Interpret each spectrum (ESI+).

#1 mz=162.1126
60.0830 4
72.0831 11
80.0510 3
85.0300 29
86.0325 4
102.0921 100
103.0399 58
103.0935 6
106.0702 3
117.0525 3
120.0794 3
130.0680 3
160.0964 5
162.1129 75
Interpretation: Ion formula probably C7H16NO3+. A better scan would help confirm this. Retention time: 14 s.
Annotated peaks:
162.1129 = C7H16NO3+ precursor
103.0399 = C4H7O3+ (C3H9N lost)
102.0921 = C5H12NO+ (C2H4O2 lost)

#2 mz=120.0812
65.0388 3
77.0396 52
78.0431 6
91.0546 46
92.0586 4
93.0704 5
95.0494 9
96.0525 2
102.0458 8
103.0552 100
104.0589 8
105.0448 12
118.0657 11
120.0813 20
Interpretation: The ion is C8H10N+. A better scan would help confirm this. Retention time: 30 s.
Annotated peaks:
120.0813 = C8H10N+ precursor
103.0552 = C8H7+ (NH3 lost)
93.0704 = C7H9+ (HCN lost)
91.0546 = C7H7+ (CH3N lost)
77.0396 = C6H5+ (C2H5N lost)

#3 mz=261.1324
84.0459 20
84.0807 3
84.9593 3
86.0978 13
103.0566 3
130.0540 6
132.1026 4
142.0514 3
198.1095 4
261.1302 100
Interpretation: By mass alone: 132.1026 C6H14NO2+, 84.0807 C5H10N+. Retention time: 69 s.

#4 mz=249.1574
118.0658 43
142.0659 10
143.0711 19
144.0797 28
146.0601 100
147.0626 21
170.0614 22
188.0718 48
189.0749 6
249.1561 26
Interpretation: The ion is C12H22N2NaO2+. Another ion of the same compound would help confirm this. Much of the strong signal is not assigned to this ion. Retention time: 84 s.

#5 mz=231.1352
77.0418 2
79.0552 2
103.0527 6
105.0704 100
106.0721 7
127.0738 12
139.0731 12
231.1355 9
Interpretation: Tentatively 2-N-[(2-methylphenyl)methyl]-1,3,5-triazine-2,4,6-triamine, Cc1ccccc1CNc1nc(N)nc(N)n1 (C11H14N6, [M+H]+). Retention time: 213 s.
Chance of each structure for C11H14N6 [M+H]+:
2-N-[(2-methylphenyl)methyl]-1,3,5-triazine-2,4,6-triamine, Cc1ccccc1CNc1nc(N)nc(N)n1: 0.50
2-N-[(4-methylphenyl)methyl]-1,3,5-triazine-2,4,6-triamine, Cc1ccc(CNc2nc(N)nc(N)n2)cc1: 0.04
something else: 0.46

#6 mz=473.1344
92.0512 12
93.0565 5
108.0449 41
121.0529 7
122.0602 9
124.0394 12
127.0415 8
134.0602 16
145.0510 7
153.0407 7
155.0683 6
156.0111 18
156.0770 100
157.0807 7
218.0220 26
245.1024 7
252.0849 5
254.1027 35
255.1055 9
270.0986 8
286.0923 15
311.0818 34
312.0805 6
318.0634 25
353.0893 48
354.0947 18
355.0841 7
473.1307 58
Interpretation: Precursor loses C6H10O5 to 311.0818. By mass alone: 156.0770 C6H10N3O2+, 145.0510 C7H5N4+, 124.0394 C6H6NO2+, 122.0602 C7H8NO+, 108.0449 C6H6NO+. Retention time: 220 s.

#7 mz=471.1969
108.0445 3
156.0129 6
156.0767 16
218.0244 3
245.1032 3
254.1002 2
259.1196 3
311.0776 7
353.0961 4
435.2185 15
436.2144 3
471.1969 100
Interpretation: By mass alone: 156.0767 C6H10N3O2+, 108.0445 C6H6NO+. Retention time: 224 s.

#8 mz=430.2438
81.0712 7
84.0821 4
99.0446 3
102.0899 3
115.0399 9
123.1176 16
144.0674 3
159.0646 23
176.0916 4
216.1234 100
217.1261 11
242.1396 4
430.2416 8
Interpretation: Likely COC(=O)CCC(=O)OCCN1C(C)(C)CC(OC(=O)CCC(=O)OC)CC1(C)C (C21H35NO8, [M+H]+). Retention time: 235 s.
Annotated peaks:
430.2416 = C21H36NO8+ precursor
242.1396 = C12H20NO4+ (C9H16O4 lost)
216.1234 = C10H18NO4+
176.0916 = C7H14NO4+
159.0646 = C7H11O4+ (*CCOC(=O)CCC(=O)OC)
123.1176 = C9H15+
115.0399 = C5H7O3+ (*C(=O)CCC(=O)OC)
Chance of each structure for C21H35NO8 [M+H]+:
COC(=O)CCC(=O)OCCN1C(C)(C)CC(OC(=O)CCC(=O)OC)CC1(C)C: 0.78
something else: 0.22

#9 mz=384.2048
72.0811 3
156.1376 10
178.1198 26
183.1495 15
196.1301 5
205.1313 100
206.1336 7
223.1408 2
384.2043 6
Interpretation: Candidate ion formulas, none certain: C18H31N3O4P+ (66% of fragment height). Retention time: 247 s.

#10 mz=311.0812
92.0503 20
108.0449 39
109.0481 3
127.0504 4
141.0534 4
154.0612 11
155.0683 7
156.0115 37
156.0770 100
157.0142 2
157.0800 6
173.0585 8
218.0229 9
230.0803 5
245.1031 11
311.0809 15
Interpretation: Likely Sulfadimethoxine, COc1cc(NS(=O)(=O)c2ccc(N)cc2)nc(OC)n1 (C12H14N4O4S, [M+H]+). Likely class: Benzene and substituted derivatives. Retention time: 262 s.
Annotated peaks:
311.0809 = C12H15N4O4S+ precursor
245.1031 = C12H13N4O2+ (H2O2S lost)
218.0229 = C6H8N3O4S+ (*S(=O)(=O)Nc1cc(OC)nc(OC)n1)
156.0770 = C6H10N3O2+ (*Nc1cc(OC)nc(OC)n1)
156.0115 = C6H6NO2S+ (*S(=O)(=O)c1ccc(N)cc1)
154.0612 = C6H8N3O2+ (*Nc1cc(OC)nc(OC)n1)
108.0449 = C6H6NO+
92.0503 = C6H6N+ (*c1ccc(N)cc1)
Chance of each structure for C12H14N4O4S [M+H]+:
Sulfadimethoxine, COc1cc(NS(=O)(=O)c2ccc(N)cc2)nc(OC)n1: 0.79
sulphamoprine, COc1cc(OC)nc(NS(=O)(=O)c2ccc(N)cc2)n1: 0.09
Sulfadoxine, COc1ncnc(NS(=O)(=O)c2ccc(N)cc2)c1OC: 0.05
something else: 0.07

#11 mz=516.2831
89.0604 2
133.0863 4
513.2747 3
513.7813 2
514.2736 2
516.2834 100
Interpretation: Ion formula probably C22H46NO10S+. A better scan would help confirm this. Retention time: 264 s.

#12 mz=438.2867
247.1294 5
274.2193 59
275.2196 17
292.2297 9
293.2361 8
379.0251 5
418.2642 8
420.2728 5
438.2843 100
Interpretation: Ion formula probably C24H40NO6+. A better scan would help confirm this. Retention time: 277 s.

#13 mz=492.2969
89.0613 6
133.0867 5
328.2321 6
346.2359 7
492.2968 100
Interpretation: Ion formula probably C27H42NO7+. A better scan would help confirm this. Retention time: 278 s.

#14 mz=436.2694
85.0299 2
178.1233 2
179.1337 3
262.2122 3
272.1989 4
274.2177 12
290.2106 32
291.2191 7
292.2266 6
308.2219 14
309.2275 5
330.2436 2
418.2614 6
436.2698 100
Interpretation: The ion is C24H38NO6+. Retention time: 290 s.

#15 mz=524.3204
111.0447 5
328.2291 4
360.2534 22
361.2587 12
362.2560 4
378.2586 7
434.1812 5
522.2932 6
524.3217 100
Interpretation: Likely formula C28H45NO8 ([M+H]+, ion C28H46NO8+). Retention time: 292 s.
Annotated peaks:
524.3217 = C28H46NO8+ precursor
361.2587 = C19H37O6+ (C9H9NO2 lost)
360.2534 = C22H34NO3+ (C6H12O5 lost)
111.0447 = C6H7O2+

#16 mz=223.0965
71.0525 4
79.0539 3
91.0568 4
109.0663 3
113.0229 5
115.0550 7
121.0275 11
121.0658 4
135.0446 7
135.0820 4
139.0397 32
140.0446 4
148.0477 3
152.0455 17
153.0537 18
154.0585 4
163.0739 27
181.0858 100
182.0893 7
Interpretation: Ion formula probably C12H15O4+. This spectrum alone may not be enough to confirm it. Retention time: 311 s.
Annotated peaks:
181.0858 = C10H13O3+ (C2H2O lost)
139.0397 = C7H7O3+ (C5H8O lost)
135.0446 = C8H7O2+ (C4H8O2 lost)
115.0550 = C9H7+ (C3H8O4 lost)
113.0229 = C5H5O3+ (C7H10O lost)
Chance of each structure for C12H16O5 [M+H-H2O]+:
CMPF, CCCc1oc(CCC(=O)O)c(C(=O)O)c1C: 0.30
something else: 0.70

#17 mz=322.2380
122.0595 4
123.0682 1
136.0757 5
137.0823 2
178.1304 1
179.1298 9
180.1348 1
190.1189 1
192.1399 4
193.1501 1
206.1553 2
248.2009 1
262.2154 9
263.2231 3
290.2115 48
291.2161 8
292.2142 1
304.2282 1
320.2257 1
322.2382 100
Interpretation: Likely formula C19H31NO3 ([M+H]+, ion C19H32NO3+). A better scan would help confirm this. Retention time: 317 s.
Annotated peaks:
322.2382 = C19H32NO3+ precursor
290.2115 = C18H28NO2+ (CH4O lost)
206.1553 = C13H20NO+ (C6H12O2 lost)
136.0757 = C8H10NO+ (C11H22O2 lost)
122.0595 = C7H8NO+
Chance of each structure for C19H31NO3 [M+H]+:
Penicolinate D, COC(=O)c1ccc(CCCCCCCCCCC(C)O)cn1: 0.09
CCCCCCCCC1CCC(O)c2[nH]c(C)c(OC)c(=O)c21: 0.03
something else: 0.88

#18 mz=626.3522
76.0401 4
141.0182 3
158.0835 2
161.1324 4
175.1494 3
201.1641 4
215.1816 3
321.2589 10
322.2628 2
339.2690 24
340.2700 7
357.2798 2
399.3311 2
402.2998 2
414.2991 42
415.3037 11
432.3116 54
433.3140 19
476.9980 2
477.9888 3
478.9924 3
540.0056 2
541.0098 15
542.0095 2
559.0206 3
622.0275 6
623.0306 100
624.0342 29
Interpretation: Likely formula C32H51NO11 ([M+H]+, ion C32H52NO11+). Retention time: 318 s.

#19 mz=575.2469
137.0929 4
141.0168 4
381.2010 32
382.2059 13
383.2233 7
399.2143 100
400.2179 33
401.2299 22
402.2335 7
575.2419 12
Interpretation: Likely formula C28H40O11 ([M+Na]+, ion C28H40NaO11+). Retention time: 322 s.
Annotated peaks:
575.2419 = C28H40NaO11+ precursor
401.2299 = C22H34NaO5+ (C6H6O6 lost)
399.2143 = C22H32NaO5+ (C6H8O6 lost)
383.2233 = C24H31O4+ (C4H9NaO7 lost)

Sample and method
Organism or sample type: Homo sapiens
Acquired on: maXis
Preparation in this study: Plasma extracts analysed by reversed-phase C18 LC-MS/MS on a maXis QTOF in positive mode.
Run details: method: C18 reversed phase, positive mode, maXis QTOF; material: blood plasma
Project: ONR - Human-Plasma - QTOF
Accession: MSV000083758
